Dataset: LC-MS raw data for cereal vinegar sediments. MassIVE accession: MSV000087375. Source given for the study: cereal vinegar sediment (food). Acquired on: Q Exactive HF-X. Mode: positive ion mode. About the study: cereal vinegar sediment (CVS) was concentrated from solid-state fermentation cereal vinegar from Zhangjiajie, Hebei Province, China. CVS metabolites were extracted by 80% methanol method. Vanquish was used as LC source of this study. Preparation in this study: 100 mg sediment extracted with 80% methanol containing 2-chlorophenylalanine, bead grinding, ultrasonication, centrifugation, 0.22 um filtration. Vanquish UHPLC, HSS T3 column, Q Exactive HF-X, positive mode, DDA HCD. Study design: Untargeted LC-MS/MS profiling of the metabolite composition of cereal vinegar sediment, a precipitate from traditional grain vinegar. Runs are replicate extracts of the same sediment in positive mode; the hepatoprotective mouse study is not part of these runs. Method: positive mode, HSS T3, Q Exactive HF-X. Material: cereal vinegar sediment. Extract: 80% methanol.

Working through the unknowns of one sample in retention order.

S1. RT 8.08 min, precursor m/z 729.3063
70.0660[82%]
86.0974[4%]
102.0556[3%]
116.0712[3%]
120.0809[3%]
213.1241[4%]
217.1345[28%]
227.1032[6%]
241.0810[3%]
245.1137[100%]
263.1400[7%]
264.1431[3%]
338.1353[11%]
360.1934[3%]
Ion formula probably C34H45N6O12+. (p = 0.77)

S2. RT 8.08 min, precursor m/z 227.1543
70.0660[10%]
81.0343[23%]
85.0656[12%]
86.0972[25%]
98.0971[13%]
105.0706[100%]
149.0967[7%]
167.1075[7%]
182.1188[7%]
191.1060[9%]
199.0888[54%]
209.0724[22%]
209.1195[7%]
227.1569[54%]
Fragments with one fitting formula: 105.0706 C8H9+, 98.0971 C6H12N+, 86.0972 C5H12N+. Possible markers: 86.0972 (leucine or isoleucine immonium).

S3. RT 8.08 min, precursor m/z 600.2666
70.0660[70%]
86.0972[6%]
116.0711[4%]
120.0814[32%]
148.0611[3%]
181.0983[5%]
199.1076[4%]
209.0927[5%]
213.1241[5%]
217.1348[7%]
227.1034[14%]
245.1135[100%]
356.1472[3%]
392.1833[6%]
Ion C29H38N5O9+, likely [M+H]+ of C29H37N5O9; structure open. (p = 0.90).
Structure candidates for C29H37N5O9 [M+H]+, most likely first: O=C(O)CCC(NC(=O)C1CCCN1C(=O)C(Cc1ccccc1)NC(=O)C1CCCN1C(=O)C1CCC(=O)N1)C(=O)O (in silico), p=0.15 | none of these, p=0.85

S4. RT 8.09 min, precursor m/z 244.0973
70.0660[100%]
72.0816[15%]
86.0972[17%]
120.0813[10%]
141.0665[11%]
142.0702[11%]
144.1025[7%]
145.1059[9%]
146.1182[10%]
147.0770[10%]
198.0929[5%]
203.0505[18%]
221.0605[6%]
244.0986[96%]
Ion formula probably C14H14NO3+. This ion alone may not settle the call. (p = 0.53)

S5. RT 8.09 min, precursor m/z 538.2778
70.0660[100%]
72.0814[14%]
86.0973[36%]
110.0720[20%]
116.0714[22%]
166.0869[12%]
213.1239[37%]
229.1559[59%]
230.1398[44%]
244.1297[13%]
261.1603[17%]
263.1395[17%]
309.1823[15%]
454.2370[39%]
Peaks explained: 454.2370 C25H32N3O5+, 230.1398 C11H20NO4+, 229.1559 C11H21N2O3+, 70.0660 C4H8N+. Ion formula probably C26H40N3O9+. (p = 0.56)

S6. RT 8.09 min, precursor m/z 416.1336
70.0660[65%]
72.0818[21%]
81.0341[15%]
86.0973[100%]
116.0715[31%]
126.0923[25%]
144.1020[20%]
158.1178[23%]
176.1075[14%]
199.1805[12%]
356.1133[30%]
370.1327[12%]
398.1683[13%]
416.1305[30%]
Mass differences fit C2H4O2 to 356.1133. Ion formula probably C21H22NO8+. This ion alone may not settle the call. (p = 0.66)

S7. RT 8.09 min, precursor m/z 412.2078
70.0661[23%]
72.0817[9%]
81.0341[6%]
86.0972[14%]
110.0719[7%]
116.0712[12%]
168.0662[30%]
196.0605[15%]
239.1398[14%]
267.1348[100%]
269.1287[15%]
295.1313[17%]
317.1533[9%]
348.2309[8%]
Fragments: 295.1313 C14H19N2O5+, 269.1287 C16H17N2O2+, 267.1348 C13H19N2O4+, 196.0605 C9H10NO4+, 168.0662 C8H10NO3+, 70.0661 C4H8N+. Ion C19H30N3O7+, likely [M+H]+ of C19H29N3O7; structure open. (p = 0.82)

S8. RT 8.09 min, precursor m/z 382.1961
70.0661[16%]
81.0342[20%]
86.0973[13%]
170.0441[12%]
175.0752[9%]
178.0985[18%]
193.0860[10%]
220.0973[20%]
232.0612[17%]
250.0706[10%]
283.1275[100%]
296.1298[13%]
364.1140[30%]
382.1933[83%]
Fragments with one fitting formula: 86.0973 C5H12N+, 81.0342 C5H5O+, 70.0661 C4H8N+. Possible markers: 70.0661 (proline immonium).

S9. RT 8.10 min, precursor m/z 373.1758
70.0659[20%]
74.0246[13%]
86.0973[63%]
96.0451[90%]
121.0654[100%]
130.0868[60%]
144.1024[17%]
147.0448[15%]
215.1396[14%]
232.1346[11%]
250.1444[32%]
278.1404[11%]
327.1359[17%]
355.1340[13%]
Mass differences fit C2H6O to 327.1359. Formula candidates: C20H25N2O5+, score 0.75. Top candidate: [M+H]+ of C20H24N2O5. If C20H25N2O5+: fragments: 130.0868 C6H12NO2+, 121.0654 C8H9O+, 96.0451 C5H6NO+, 86.0973 C5H12N+.

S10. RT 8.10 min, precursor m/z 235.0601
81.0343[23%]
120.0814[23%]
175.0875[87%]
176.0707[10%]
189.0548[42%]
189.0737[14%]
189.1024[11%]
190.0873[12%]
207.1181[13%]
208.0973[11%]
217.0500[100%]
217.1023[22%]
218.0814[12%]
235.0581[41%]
Mass differences fit H2O to 217.0500, CH2O2 to 189.0548. Fragments with one fitting formula: 81.0343 C5H5O+.

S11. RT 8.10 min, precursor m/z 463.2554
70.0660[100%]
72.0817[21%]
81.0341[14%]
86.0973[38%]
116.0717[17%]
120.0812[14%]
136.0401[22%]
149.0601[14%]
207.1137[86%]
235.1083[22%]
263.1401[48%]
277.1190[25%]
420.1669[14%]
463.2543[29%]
Ion formula probably C23H35N4O6+. A better scan would help confirm this. (p = 0.73)

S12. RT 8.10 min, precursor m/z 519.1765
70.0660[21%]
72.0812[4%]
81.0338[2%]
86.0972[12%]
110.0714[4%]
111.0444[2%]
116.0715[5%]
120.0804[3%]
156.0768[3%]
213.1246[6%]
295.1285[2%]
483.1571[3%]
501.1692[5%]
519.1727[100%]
Mass differences fit H2O to 501.1692, 2 H2O to 483.1571. Fragments with one fitting formula: 116.0715 C5H10NO2+, 86.0972 C5H12N+, 70.0660 C4H8N+. Possible markers: 86.0972 (leucine or isoleucine immonium), 70.0660 (proline immonium).

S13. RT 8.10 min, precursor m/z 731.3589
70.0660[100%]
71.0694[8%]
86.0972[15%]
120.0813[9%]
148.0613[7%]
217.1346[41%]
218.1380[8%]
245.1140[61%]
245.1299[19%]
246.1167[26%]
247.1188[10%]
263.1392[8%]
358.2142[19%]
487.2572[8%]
Fragments with one fitting formula: 120.0813 C8H10N+, 86.0972 C5H12N+, 70.0660 C4H8N+. Possible markers: 86.0972 (leucine or isoleucine immonium), 70.0660 (proline immonium).

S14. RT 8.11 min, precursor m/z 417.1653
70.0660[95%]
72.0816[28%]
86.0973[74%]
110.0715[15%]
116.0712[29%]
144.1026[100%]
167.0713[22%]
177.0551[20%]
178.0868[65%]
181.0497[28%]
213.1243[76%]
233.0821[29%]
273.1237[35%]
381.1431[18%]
Formula candidates: C21H25N2O7+, score 0.65. Top candidate: [M+H]+ of C21H24N2O7. If C21H25N2O7+: fragments: 273.1237 C15H17N2O3+, 213.1243 C10H17N2O3+, 178.0868 C10H12NO2+, 144.1026 C7H14NO2+, 86.0973 C5H12N+, 70.0660 C4H8N+.

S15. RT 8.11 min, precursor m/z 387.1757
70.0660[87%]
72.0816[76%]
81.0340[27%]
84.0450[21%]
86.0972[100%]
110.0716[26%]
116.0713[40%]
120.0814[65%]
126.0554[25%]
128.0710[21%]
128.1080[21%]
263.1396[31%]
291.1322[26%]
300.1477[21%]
Fragments with one fitting formula: 86.0972 C5H12N+, 72.0816 C4H10N+, 70.0660 C4H8N+. Possible markers: 86.0972 (leucine or isoleucine immonium), 70.0660 (proline immonium).

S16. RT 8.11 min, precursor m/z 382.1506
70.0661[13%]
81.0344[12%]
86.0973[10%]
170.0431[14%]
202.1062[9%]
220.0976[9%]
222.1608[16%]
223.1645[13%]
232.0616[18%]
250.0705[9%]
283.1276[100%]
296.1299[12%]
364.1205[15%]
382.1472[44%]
Ion formula probably C18H24NO8+. A better scan would help confirm this.

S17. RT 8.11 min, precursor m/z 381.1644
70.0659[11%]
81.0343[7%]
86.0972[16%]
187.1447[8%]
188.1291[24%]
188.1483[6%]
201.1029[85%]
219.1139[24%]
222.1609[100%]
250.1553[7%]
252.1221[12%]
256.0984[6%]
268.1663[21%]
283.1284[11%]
Mass differences fit C5H7NO3 to 252.1221, C6H12O6 to 201.1029. Fragments with one fitting formula: 86.0972 C5H12N+, 81.0343 C5H5O+, 70.0659 C4H8N+. Possible markers: 86.0972 (leucine or isoleucine immonium).

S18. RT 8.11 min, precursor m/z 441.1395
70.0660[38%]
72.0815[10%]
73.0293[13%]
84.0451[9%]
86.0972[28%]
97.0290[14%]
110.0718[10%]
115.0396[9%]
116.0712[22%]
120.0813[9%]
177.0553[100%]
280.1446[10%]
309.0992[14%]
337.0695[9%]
Mass differences fit C5H8O4 to 309.0992. Fragments with one fitting formula: 116.0712 C5H10NO2+, 86.0972 C5H12N+, 70.0660 C4H8N+. Possible markers: 86.0972 (leucine or isoleucine immonium), 70.0660 (proline immonium).

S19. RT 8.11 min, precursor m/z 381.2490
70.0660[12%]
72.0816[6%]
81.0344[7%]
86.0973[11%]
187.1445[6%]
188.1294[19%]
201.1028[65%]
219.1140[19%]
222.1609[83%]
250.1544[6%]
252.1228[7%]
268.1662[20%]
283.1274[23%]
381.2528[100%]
Fragments with one fitting formula: 86.0973 C5H12N+, 81.0344 C5H5O+, 70.0660 C4H8N+. Formula candidates: C19H33N4O4+, score 0.31.

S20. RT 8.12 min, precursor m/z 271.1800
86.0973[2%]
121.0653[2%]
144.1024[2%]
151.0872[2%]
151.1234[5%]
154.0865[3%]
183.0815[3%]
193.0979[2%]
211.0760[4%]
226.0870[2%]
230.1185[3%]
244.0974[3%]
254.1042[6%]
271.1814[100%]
Reads as calcium adduct ion (CaC11H27N4O+). (p = 0.52)

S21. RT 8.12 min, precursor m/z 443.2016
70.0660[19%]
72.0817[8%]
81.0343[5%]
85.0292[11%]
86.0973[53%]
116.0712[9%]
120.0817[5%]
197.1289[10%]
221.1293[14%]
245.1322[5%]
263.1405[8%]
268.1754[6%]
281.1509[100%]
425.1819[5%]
Mass differences fit C6H10O5 to 281.1509. Assigned ions: 281.1509 C14H21N2O4+, 221.1293 C12H17N2O2+, 197.1289 C10H17N2O2+, 86.0973 C5H12N+, 85.0292 C4H5O2+, 70.0660 C4H8N+. Ion formula probably C20H31N2O9+. (p = 0.56)

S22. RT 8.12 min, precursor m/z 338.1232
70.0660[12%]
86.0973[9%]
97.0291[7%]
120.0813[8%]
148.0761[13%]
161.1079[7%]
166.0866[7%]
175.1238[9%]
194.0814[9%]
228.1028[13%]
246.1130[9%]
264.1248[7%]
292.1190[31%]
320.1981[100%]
Mass differences fit CH2O2 to 292.1190. Fragments: 292.1190 C15H18NO5+, 228.1028 C14H14NO2+. Ion C16H20NO7+, likely [M+H]+ of C16H19NO7; structure open.

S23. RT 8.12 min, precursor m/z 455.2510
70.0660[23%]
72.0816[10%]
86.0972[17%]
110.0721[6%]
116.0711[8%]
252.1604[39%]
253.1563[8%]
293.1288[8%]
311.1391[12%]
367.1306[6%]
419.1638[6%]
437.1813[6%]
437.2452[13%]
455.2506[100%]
Ion formula probably C21H35N4O7+. (p = 0.72)

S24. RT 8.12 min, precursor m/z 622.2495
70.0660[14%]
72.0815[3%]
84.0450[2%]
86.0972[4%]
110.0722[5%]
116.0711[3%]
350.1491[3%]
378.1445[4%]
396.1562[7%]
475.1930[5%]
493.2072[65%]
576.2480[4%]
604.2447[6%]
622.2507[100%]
Ion C29H37N5NaO9+, likely [M+Na]+ of C29H37N5O9; structure open. This ion alone may not settle the call. (p = 0.79)

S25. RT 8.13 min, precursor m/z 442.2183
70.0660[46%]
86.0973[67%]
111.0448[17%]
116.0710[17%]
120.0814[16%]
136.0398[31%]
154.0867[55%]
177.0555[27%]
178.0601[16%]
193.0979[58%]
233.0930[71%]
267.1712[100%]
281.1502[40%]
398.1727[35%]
Main product ions: 267.1712 C14H23N2O3+, 233.0930 C12H13N2O3+, 193.0979 C10H13N2O2+, 154.0867 C8H12NO2+, 86.0973 C5H12N+, 70.0660 C4H8N+. Ion formula probably C20H32N3O8+. (p = 0.56)

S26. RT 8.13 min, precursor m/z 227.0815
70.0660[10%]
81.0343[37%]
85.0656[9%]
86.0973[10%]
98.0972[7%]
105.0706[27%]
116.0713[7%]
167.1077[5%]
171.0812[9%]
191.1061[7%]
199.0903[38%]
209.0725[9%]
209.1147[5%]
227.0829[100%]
Mass differences fit H2O to 209.0725. Ion formula probably C13H11N2O2+. A better scan would help confirm this.

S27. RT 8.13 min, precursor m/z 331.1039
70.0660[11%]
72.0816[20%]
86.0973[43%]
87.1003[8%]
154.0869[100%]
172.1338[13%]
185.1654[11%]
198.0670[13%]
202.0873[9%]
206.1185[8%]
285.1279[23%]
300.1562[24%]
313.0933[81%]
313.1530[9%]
Ion formula probably C15H15N4O5+.

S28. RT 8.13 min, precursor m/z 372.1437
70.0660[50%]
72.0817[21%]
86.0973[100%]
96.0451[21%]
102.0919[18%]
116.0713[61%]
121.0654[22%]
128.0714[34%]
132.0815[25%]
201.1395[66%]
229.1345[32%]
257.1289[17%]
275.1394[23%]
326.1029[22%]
Mass differences fit C2H6O to 326.1029. Fragments with one fitting formula: 116.0713 C5H10NO2+, 86.0973 C5H12N+, 70.0660 C4H8N+. Possible markers: 86.0973 (leucine or isoleucine immonium), 70.0660 (proline immonium).

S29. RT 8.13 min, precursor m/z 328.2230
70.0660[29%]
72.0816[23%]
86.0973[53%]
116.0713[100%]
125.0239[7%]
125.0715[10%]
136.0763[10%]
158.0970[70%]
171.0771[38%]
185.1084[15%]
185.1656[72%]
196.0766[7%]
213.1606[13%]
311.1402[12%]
Assigned ions: 185.1656 C10H21N2O+, 116.0713 C5H10NO2+. Tentatively Val-Ile-Pro, CCC(C)C(NC(=O)C(N)C(C)C)C(=O)N1CCCC1C(=O)O or a related isomer (C16H29N3O4, [M+H]+). (p = 0.50)
